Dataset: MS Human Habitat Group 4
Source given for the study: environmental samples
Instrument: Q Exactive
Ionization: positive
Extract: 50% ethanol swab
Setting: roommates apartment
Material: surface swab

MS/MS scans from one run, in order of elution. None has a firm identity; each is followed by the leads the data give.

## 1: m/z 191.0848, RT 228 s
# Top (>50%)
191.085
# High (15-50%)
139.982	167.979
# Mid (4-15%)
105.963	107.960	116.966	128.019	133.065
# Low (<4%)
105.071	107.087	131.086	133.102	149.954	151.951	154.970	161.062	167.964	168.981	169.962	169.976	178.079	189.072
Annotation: Ion formula C15H11+; adduct and structure open. May be an in-source fragment.

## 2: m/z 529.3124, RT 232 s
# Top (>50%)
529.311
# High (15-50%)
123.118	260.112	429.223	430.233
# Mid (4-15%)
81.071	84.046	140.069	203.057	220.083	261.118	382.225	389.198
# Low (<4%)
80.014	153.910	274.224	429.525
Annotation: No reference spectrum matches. No confident formula. Low-mass fragments fit 81.071 C6H9+, 80.014 C4H2NO+.

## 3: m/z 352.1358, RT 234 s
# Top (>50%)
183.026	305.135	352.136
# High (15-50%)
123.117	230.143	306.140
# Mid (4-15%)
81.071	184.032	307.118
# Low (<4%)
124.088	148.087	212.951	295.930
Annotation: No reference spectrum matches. No confident formula. Low-mass fragments fit 123.117 C9H15+, 81.071 C6H9+.

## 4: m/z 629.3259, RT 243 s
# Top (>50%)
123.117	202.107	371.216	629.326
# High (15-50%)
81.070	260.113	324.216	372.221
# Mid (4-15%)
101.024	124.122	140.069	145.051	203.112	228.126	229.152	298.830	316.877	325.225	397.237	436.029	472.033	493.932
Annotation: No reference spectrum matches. No confident formula. Low-mass fragments fit 123.117 C9H15+, 101.024 C4H5O3+, 81.070 C6H9+.

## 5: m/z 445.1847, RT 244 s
# Top (>50%)
119.086 [C9H11+]	133.065 [C9H9O+]
# High (15-50%)
149.061
# Mid (4-15%)
120.091	147.066 [C6H11O4+]
# Low (<4%)
80.937	81.034	107.087	111.045	129.056	165.057	168.790	213.196	279.127	372.767	414.496
Annotation: Ion C24H29O8+, likely [M+H]+ of C24H28O8; structure open. Estimated probability 0.74.

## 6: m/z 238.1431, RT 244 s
# Top (>50%)
89.060	178.122 [C11H16NO+ loss of C2H4O2]	238.143 [C13H20NO3+ precursor]
# High (15-50%)
133.086	195.125 [C11H17NO2+•]
# Mid (4-15%)
95.087	163.077	175.150	179.128
# Low (<4%)
81.071	83.086	93.071	109.102	121.102	123.081	136.113	137.097	179.111	187.064	221.120	234.963
Annotation: Ion formula probably C13H20NO3+. The call may need more than this one scan. Estimated probability 0.57.

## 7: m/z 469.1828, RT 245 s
# Top (>50%)
469.183 [C24H30NaO8+ precursor]
# Mid (4-15%)
100.077	133.065 [C9H9O+]	319.116 [C15H20NaO6+]
# Low (<4%)
124.010	140.070	146.929	148.031	193.088	199.128	206.888	451.179
Annotation: Ion formula probably C24H30NaO8+. Estimated probability 0.74.
Structure candidates for C24H30O8 [M+Na]+, most likely first: CC=Cc1cc(OC)c(OC(C)C(OC(C)=O)c2cc(OC)c(O)c(OC)c2)c(OC)c1, p=0.46 | other, p=0.54

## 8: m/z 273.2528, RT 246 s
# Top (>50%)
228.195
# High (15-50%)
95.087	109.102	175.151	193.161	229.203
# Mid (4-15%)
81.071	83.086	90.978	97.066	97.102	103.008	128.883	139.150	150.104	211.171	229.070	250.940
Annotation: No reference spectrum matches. No confident formula. Losses from the precursor: C2H7N to 228.195. Low-mass fragments fit 83.086 C6H11+.

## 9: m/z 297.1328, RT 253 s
# Top (>50%)
133.065 [C9H9O+]
# High (15-50%)
195.138 [C12H19O2+]
# Mid (4-15%)
134.070	232.929	250.942	255.136	255.162
# Low (<4%)
83.050	95.087	107.087	109.102	151.149	196.144
Annotation: Ion C15H21O6+, likely [M+H]+ of C15H20O6; structure open. Estimated probability 0.75.

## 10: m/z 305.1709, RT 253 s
# Top (>50%)
84.045	123.117 [C9H15+]
# High (15-50%)
83.050 [C5H7O+]	86.061	107.086 [C8H11+]	122.109	125.098	170.118
# Mid (4-15%)
81.071	82.079	83.087	90.978	112.090	124.120	133.065 [C9H9O+]	139.113	140.121
# Low (<4%)
85.066	95.087	97.102	126.101
Annotation: Ion formula probably C16H26NaO4+. This ion alone may not settle the call. Estimated probability 0.55.

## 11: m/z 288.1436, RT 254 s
# Top (>50%)
123.117 [C9H15+]
# High (15-50%)
83.050 [C5H7O+]	90.977
# Mid (4-15%)
81.070 [C6H9+]	82.079	84.045	124.120	220.934
# Low (<4%)
83.087	84.054	107.087	122.111	124.087	125.096	148.026	158.966	166.097	170.120
Annotation: Ion formula probably C13H22NO6+. The call may need more than this one scan. Estimated probability 0.62.

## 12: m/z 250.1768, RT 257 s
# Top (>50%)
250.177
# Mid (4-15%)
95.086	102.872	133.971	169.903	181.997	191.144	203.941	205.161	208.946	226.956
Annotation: Ion formula probably C13H25NNaO2+. This ion alone may not settle the call.

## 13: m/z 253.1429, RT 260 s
# Top (>50%)
253.143 [C14H21O4+ precursor]
# High (15-50%)
95.087	195.138 [C12H19O2+ loss of C2H2O2]
# Mid (4-15%)
83.087	87.045 [C4H7O2+]	93.071 [C7H9+]	97.066	99.988	107.087 [C8H11+]	109.102 [C8H13+]	121.102 [C9H13+]	123.082 [C8H11O+]	135.118 [C10H15+]	151.150	197.120
# Low (<4%)
81.071	90.978	111.046	125.097 [C8H13O+]	139.077	149.098	171.051
Annotation: Ion formula probably C14H21O4+. The call may need more than this one scan. Estimated probability 0.73.

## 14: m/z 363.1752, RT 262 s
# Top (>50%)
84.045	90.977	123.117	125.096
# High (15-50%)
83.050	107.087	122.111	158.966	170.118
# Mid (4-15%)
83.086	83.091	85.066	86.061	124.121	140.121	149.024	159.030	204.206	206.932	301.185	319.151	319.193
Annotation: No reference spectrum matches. No confident formula. Low-mass fragments fit 170.118 C9H16NO2+, 123.117 C9H15+, 86.061 C4H8NO+, 85.066 C5H9O+, 84.045 C4H6NO+, 83.086 C6H11+. Often a marker: 84.045 (glutamate or glutamine fragment); isomers are possible.

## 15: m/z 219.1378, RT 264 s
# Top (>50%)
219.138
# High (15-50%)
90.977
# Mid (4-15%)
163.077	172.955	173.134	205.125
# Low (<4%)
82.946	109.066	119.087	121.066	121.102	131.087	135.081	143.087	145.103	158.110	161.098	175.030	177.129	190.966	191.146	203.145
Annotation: Ion formula probably C14H19O2+. The call may need more than this one scan.

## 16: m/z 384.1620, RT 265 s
# Top (>50%)
215.052 [C7H12NaO6+]	337.161	384.163 [C16H27NNaO8+ precursor]
# High (15-50%)
123.117 [C9H15+]	183.029 [C8H7O5+]	305.134
# Mid (4-15%)
78.892	81.071 [C6H9+]	216.058	262.117	338.170	352.140
# Low (<4%)
150.191	153.093	163.022	275.325
Annotation: Ion C16H27NNaO8+, likely [M+Na]+ of C16H27NO8; structure open. Estimated probability 0.73.

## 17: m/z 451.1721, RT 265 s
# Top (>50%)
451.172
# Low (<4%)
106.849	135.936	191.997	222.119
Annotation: Ion formula C24H28NaO7+; adduct and structure open. This ion alone may not settle the call.

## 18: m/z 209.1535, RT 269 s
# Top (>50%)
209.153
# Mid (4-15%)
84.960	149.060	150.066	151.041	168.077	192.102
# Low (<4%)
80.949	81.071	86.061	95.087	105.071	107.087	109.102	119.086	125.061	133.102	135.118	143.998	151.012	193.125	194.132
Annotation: Ion formula C13H21O2+; adduct and structure open. A better scan would help confirm this.

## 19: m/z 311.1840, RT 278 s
# Top (>50%)
209.117 [C12H17O3+]	237.112 [C13H17O4+ loss of C4H10O]
# High (15-50%)
189.116	255.126
# Mid (4-15%)
81.071 [C6H9+]	85.102 [C6H13+]	104.930	107.062	111.045	124.088	148.088 [C10H12O+•]	191.110	210.122	228.051	230.143	238.118	238.921	248.905	249.186 [C16H25O2+ loss of CH2O3]	266.914	267.198	293.179
Annotation: Ion formula probably C17H27O5+. Estimated probability 0.58.

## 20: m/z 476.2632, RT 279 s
# Top (>50%)
133.065 [C9H9O+]
# High (15-50%)
297.133 [C15H21O6+]
# Mid (4-15%)
134.070	279.123 [C15H19O5+]	298.137
# Low (<4%)
81.035	111.045	151.077
Annotation: Ion formula probably C26H38NO7+. Estimated probability 0.52.

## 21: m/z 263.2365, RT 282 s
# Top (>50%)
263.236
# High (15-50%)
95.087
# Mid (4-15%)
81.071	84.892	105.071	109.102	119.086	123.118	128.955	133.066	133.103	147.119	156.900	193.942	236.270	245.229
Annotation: Ion formula C18H31O+; adduct and structure open.

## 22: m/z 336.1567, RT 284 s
# Top (>50%)
136.052 [C5H11ClNO+]
# High (15-50%)
124.112 [C8H14N+]	138.049	336.157 [C15H27ClNO5+ precursor]
# Mid (4-15%)
123.117 [C9H15+]	137.056	162.068 [C7H13ClNO+]	242.138 [C12H20NO4+ loss of C3H7ClO]
# Low (<4%)
81.070	125.116
Annotation: Ion formula probably C15H27ClNO5+. Estimated probability 0.50.
Structure candidates for C15H26ClNO5 [M+H]+, most likely first: CC1(C)CC(OC(=O)CCC(=O)O)CC(C)(C)N1OCCCl (in silico), p=0.15 | other, p=0.85
